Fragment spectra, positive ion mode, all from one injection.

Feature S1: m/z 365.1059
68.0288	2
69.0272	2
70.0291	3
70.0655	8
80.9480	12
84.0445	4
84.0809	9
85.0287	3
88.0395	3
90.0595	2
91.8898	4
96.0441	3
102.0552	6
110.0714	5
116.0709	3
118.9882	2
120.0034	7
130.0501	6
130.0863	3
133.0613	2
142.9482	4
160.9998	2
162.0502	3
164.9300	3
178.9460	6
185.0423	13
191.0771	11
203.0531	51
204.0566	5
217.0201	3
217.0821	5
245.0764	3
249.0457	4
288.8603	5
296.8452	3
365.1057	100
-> Mass differences fit C6H10O5 to 203.0531, C6H12O6 to 185.0423. By mass alone: 130.0501 C5H8NO3+, 116.0709 C5H10NO2+, 102.0552 C4H8NO2+, 88.0395 C3H6NO2+, 85.0287 C4H5O2+, 84.0809 C5H10N+, 84.0445 C4H6NO+, 70.0655 C4H8N+, 70.0291 C3H4NO+. Commonly read as 84.0809 (lysine or pipecolate immonium), 70.0655 (proline immonium), though other structures fit. No confident formula. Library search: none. Retention 0.3 min.

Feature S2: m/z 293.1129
60.0448	7	C2H6NO+
70.0289	6	C3H4NO+
70.0654	15	C4H8N+
72.0811	21	C4H10N+
84.0445	5	C4H6NO+
84.0809	63	C5H10N+
86.0965	18	C5H12N+
88.0393	12	C3H6NO2+
97.0284	6	C5H5O2+
110.0713	8
113.0210	5
114.0665	5
123.0441	6	C7H7O2+
123.0917	11	C7H11N2+
126.0915	10	C7H12NO+
129.0659	10	C5H9N2O2+
129.1024	5	C6H13N2O+
130.0865	22	C6H12NO2+
132.1022	6
147.0443	18	C9H7O2+
148.0478	5
150.0585	6
156.0767	5
164.1069	5	C10H14NO+
201.1026	12	C12H13N2O+
204.1022	22	C12H14NO2+
205.0956	6
205.1049	5
210.1134	5	C11H16NO3+
230.1386	18
247.1079	31	C13H15N2O3+
248.1491	5
258.1334	18
275.1754	6
276.1441	38
293.1126	100	C14H17N2O5+ precursor
-> C14H17N2O5+; most likely C14H16N2O5 as [M+H]+. No structure assigned. A better scan would help confirm this. Retention 0.4 min.

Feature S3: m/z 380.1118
56.0500	26	C3H6N+
61.0111	13	C2H5S+
70.0291	63	C3H4NO+
70.0655	24	C4H8N+
72.0810	17	C4H10N+
74.0239	17	C2H4NO2+
84.0446	16	C4H6NO+
84.0809	40	C5H10N+
86.0966	16	C5H12N+
87.0554	10	C3H7N2O+
88.0394	50	C3H6NO2+
102.0550	11	C4H8NO2+
104.0529	53	C4H10NS+
110.0714	12	C5H8N3+
130.0501	25	C5H8NO3+
130.0866	19	C6H12NO2+
133.0320	30	C5H9O2S+
145.0611	12	C5H9N2O3+
150.0586	100	C5H12NO2S+
150.0916	11	C9H12NO+
153.0664	9	C7H9N2O2+
156.0767	10	C6H10N3O2+
157.0611	14	C6H9N2O3+
158.0451	23	C6H8NO4+
171.0765	35	C7H11N2O3+
173.0562	11	C6H9N2O4+
185.0561	57	C7H9N2O4+
203.0669	16	C7H11N2O5+
207.1131	9	C11H15N2O2+
219.0802	25	C8H15N2O3S+
231.0613	37	C8H11N2O6+
253.1187	10	C12H17N2O4+
265.0849	38	C9H17N2O5S+
266.0880	10
268.0930	21	C11H14N3O5+
295.1655	16
-> [M+H]+ of C13H21N3O8S; a weak lead is Met-Asp-Asp, CSCCC(N)C(=O)NC(CC(=O)O)C(=O)NC(CC(=O)O)C(=O)O or something close to it. Retention 0.5 min.

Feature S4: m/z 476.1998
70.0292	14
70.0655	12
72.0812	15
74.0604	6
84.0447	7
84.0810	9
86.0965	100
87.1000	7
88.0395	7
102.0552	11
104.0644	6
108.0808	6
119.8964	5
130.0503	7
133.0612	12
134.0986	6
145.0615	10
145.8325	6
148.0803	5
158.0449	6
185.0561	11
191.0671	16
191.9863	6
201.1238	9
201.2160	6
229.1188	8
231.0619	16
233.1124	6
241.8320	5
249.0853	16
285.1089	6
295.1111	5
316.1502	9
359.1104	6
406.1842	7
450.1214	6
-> By mass alone: 130.0503 C5H8NO3+, 108.0808 C7H10N+, 102.0552 C4H8NO2+, 88.0395 C3H6NO2+, 86.0965 C5H12N+, 84.0810 C5H10N+, 84.0447 C4H6NO+, 74.0604 C3H8NO+, 72.0812 C4H10N+, 70.0655 C4H8N+, 70.0292 C3H4NO+. Commonly read as 86.0965 (leucine or isoleucine immonium), though other structures fit. No confident formula. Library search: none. Retention 0.6 min.

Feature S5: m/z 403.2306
59.0321	9
60.0561	15
70.0654	90	C4H8N+
72.0811	24	C4H10N+
74.0604	17	C3H8NO+
77.1001	10
84.0810	40	C5H10N+
86.0965	94	C5H12N+
88.0759	12	C4H10NO+
102.0551	16	C4H8NO2+
110.1261	11
112.0872	22	C5H10N3+
116.0709	21	C5H10NO2+
126.0917	10	C7H12NO+
139.1202	10
159.0772	14	C6H11N2O3+
175.1192	20	C6H15N4O2+
183.1244	25	C8H15N4O+
189.1222	12
201.1239	16	C9H17N2O3+
255.1094	15	C10H15N4O4+
273.1202	29	C10H17N4O5+
287.1100	20	C9H15N6O5+
290.1459	50	C10H20N5O5+
299.3142	11
324.7373	13
346.9614	12
359.9508	11
383.3897	12
403.2302	100	C16H31N6O6+ precursor
-> [M+H]+ of C16H30N6O6; a weak lead is Asp-Ile-Arg, CCC(C)C(NC(=O)C(N)CC(=O)O)C(=O)NC(CCCN=C(N)N)C(=O)O or something close to it. Retention 0.6 min.

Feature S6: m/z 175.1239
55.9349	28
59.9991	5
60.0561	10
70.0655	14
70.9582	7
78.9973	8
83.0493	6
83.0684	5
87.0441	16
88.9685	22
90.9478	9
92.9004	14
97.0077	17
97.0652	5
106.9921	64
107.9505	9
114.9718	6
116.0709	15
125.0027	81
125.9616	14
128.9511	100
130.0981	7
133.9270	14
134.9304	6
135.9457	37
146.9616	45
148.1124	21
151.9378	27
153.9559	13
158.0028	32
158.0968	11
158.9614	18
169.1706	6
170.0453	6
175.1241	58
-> Ion formula C11H15N2+; adduct and structure open. Possibly formed in the source. Much of the strong signal is not assigned to this ion. Retention 0.8 min.

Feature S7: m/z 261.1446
56.0500	12	C3H6N+
61.0112	4
61.0621	4
67.0670	4
73.9328	4
84.0445	64	C4H6NO+
84.0809	4	C5H10N+
86.0965	100	C5H12N+
102.0550	6	C4H8NO2+
104.0530	18
128.1121	5
130.0502	22	C5H8NO3+
132.1022	70	C6H14NO2+
133.0322	16
143.1182	6	C7H15N2O+
146.0605	6	C9H8NO+
149.0229	5
150.0583	32
164.9299	8
167.0817	41	C8H11N2O2+
174.8925	5
188.0709	15
191.9657	4
198.1131	9	C10H16NO3+
203.0815	6
213.0873	30	C9H13N2O4+
228.2021	4
237.9084	5
244.1169	9	C11H18NO5+
244.8959	4
245.0925	14
252.2280	5
261.1446	16	C11H21N2O5+ precursor
-> [M+H]+ of C11H20N2O5; a weak lead is gamma-Glutamylleucine, CC(C)CC(NC(=O)CCC(N)C(=O)O)C(=O)O or something close to it. Retention 1.2 min.
Chance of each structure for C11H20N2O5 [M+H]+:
gamma-Glutamylleucine, CC(C)CC(NC(=O)CCC(N)C(=O)O)C(=O)O (0.59)
gamma-Glu-Ile, CCC(C)C(NC(=O)CCC(N)C(=O)O)C(=O)O (0.09)
other (0.32)

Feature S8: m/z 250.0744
50.9447	5
54.8940	5
56.0500	66	C3H6N+
61.0112	26	C2H5S+
73.0287	6	C3H5O2+
86.0966	7	C5H12N+
101.0233	34	C4H5O3+ from *C(=O)CCC(=O)O
104.0530	100	C4H10NS+
106.0008	6
112.0936	6
114.0559	7	C5H8NO2+
133.0323	28	C5H9O2S+ from *C(CCSC)C(=O)O
150.0587	18	C5H12NO2S+ from *NC(CCSC)C(=O)O
156.0658	9	C7H10NO3+
161.0964	7
184.0608	20	C8H10NO4+
198.0887	7
202.0725	10
204.0693	18	C8H14NO3S+
222.9610	8
226.9236	9
-> [M+H]+ of C9H15NO5S, probably N-succinyl methionine, CSCCC(NC(=O)CCC(=O)O)C(=O)O. Retention 1.3 min.
Chance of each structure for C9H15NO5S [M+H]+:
N-succinyl methionine, CSCCC(NC(=O)CCC(=O)O)C(=O)O (0.75)
other (0.25)

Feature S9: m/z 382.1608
68.0498	7	C4H6N+
100.9104	7
119.9823	7
120.0809	83	C8H10N+
121.0845	11
145.0071	7
176.0708	8	C10H10NO2+
182.9225	8
218.0812	13	C12H12NO3+
235.1077	100	C12H15N2O3+
236.1109	14
263.1032	13	C13H15N2O4+
364.1499	10	C17H22N3O6+
-> [M+H]+ of C17H23N3O7; a weak lead is Asp-Phe-Thr, CC(O)C(NC(=O)C(Cc1ccccc1)NC(=O)C(N)CC(=O)O)C(=O)O or something close to it. Retention 1.5 min.
Chance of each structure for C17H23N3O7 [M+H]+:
Asp-Phe-Thr, CC(O)C(NC(=O)C(Cc1ccccc1)NC(=O)C(N)CC(=O)O)C(=O)O (0.24)
Phe-Asp-Thr, CC(O)C(NC(=O)C(CC(=O)O)NC(=O)C(N)Cc1ccccc1)C(=O)O (0.09)
other (0.67)

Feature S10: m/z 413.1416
54.9262	4
70.0654	18	C4H8N+
72.0809	7	C4H10N+
74.0603	5	C3H8NO+
84.0809	10	C5H10N+
86.0965	17	C5H12N+
113.0955	5	C7H13O+
116.0707	11	C5H10NO2+
120.0657	17	C4H10NO3+ from *NC(C(=O)O)C(C)O
136.0621	100	C5H6N5+ protonated adenine
162.0410	75	C6H4N5O+
174.0611	5
201.1239	12	C9H17N2O3+
206.8317	6
281.0994	54	C10H13N6O4+ from *n1cnc2c(NC(=O)NC(C(=O)O)C(C)O)ncnc21
386.8978	5
396.0336	5
-> [M+H]+ of C15H20N6O8, probably N6-Threonylcarbamoyladenosine, CC(O)C(NC(=O)Nc1ncnc2c1ncn2C1OC(CO)C(O)C1O)C(=O)O. Retention 2.1 min.
Chance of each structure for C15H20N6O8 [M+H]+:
N6-Threonylcarbamoyladenosine, CC(O)C(NC(=O)Nc1ncnc2c1ncn2C1OC(CO)C(O)C1O)C(=O)O (0.73)
other (0.27)

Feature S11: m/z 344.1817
70.0291	16	C3H4NO+
70.0654	23	C4H8N+
71.0686	3
72.0811	11	C4H10N+
74.0603	3
76.9411	3
84.0809	6	C5H10N+
86.0965	39	C5H12N+
89.0597	12	C4H9O2+
105.0336	7	C7H5O+
116.0707	100	C5H10NO2+
116.1278	3
117.0742	9
133.0860	6	C6H13O3+
141.1030	4	C7H13N2O+
145.9936	3
152.1497	3
155.1178	5	C8H15N2O+
177.1120	3
183.1131	19	C9H15N2O2+
186.1236	6	C8H16N3O2+
200.1400	8	C9H18N3O2+
201.1238	52	C9H17N2O3+
202.1268	4
229.1183	6	C10H17N2O4+
279.7833	3
280.1297	3
298.1394	13	C13H20N3O5+
308.1254	3
327.1998	4
331.0762	3
-> [M+H]+ of C15H25N3O6; a weak lead is Asp-Ile-Pro, CCC(C)C(NC(=O)C(N)CC(=O)O)C(=O)N1CCCC1C(=O)O or something close to it. Retention 2.1 min.
Chance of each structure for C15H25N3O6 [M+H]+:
Asp-Ile-Pro, CCC(C)C(NC(=O)C(N)CC(=O)O)C(=O)N1CCCC1C(=O)O (0.54)
Asp-Leu-Pro, CC(C)CC(NC(=O)C(N)CC(=O)O)C(=O)N1CCCC1C(=O)O (0.05)
other (0.41)

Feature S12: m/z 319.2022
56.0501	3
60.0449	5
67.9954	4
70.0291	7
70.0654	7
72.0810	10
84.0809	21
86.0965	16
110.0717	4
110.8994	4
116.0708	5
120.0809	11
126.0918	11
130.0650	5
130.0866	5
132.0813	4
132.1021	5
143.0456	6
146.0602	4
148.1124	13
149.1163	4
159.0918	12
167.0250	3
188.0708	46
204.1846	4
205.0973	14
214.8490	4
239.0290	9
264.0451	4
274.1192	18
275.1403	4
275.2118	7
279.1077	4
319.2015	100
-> Mass differences fit CO2 to 275.2118. By mass alone: 159.0918 C10H11N2+, 148.1124 C10H14N+, 132.0813 C9H10N+, 130.0866 C6H12NO2+, 130.0650 C9H8N+, 126.0918 C7H12NO+, 120.0809 C8H10N+, 116.0708 C5H10NO2+, 86.0965 C5H12N+, 84.0809 C5H10N+, 72.0810 C4H10N+, 70.0654 C4H8N+, 70.0291 C3H4NO+, 60.0449 C2H6NO+, 56.0501 C3H6N+. Commonly read as 159.0918 (tryptophan immonium), 120.0809 (phenylalanine immonium), 86.0965 (leucine or isoleucine immonium), though other structures fit. No confident formula. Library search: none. Retention 2.2 min.

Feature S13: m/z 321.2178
50.9545	4
60.0449	7	C2H6NO+
70.0655	5	C4H8N+
79.8744	5
84.0809	45	C5H10N+
86.0966	14	C5H12N+
120.0810	9	C8H10N+
126.0912	7	C7H12NO+
130.0866	22	C6H12NO2+
150.1279	25	C10H16N+
169.8799	6
255.2052	6
266.1828	6
269.8639	6
321.2175	100	C18H29N2O3+ precursor
-> Ion formula probably C18H29N2O3+. A better scan would help confirm this. Retention 2.6 min.

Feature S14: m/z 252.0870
79.0825	4
87.0441	10	C4H7O2+
115.9294	4
118.0654	4
120.0810	100	C8H10N+ phenylalanine immonium
121.0845	7
146.0603	18	C9H8NO+
148.0473	7
172.8096	4
188.0708	36	C11H10NO2+
206.0815	95	C11H12NO3+
207.0849	12
-> [M+H]+ of C12H13NO5, probably n-carboxyacetyl-d-phenylalanine, O=C(O)CC(=O)NC(Cc1ccccc1)C(=O)O. Retention 2.6 min.
Chance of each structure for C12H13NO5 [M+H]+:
n-carboxyacetyl-d-phenylalanine, O=C(O)CC(=O)NC(Cc1ccccc1)C(=O)O (0.74)
other (0.26)

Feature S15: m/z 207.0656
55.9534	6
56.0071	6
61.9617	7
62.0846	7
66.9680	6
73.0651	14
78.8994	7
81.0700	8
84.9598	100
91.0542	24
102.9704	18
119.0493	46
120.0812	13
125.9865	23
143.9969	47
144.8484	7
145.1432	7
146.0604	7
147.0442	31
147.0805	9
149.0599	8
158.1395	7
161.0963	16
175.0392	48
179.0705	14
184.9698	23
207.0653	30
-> Mass differences fit CO to 179.0705, CH4O to 175.0392, C2H4O2 to 147.0442. By mass alone: 91.0542 C7H7+, 81.0700 C6H9+. Commonly read as 91.0542 (benzyl or tropylium), though other structures fit. No confident formula. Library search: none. Retention 2.6 min.

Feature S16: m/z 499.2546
70.0654	7	C4H8N+
70.0809	4
72.0810	20	C4H10N+
84.0809	10	C5H10N+
86.0965	16	C5H12N+
88.9544	4
91.8892	7
93.9588	4
116.0706	4	C5H10NO2+
120.0810	5	C8H10N+
145.0287	25	C9H5O2+
161.1399	4	C6H17N4O+
177.0548	100	C10H9O3+
178.0583	16
188.0684	5	C9H11NNaO2+
211.1056	5	C8H16N2NaO3+
233.1277	6	C13H17N2O2+
234.1125	57	C13H16NO3+
235.1162	11
239.1049	5	C14H16NaO2+
277.9012	4
291.3415	4
304.2016	10
305.1862	10
316.3943	5
322.2121	30
323.2158	15
358.1734	9	C17H25N3NaO4+
499.2544	18	C24H36N4NaO6+ precursor
-> C24H36N4NaO6+; most likely C24H36N4O6 as [M+Na]+. No structure assigned. This ion alone may not settle the call. Retention 2.8 min.

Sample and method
Sample origin: Mus musculus
Acquired on: Q Exactive
Sample: treatment: mono-colonized with Escherichia coli; material: feces
Study: Mono-Colonized GF Reporter Mice
Repository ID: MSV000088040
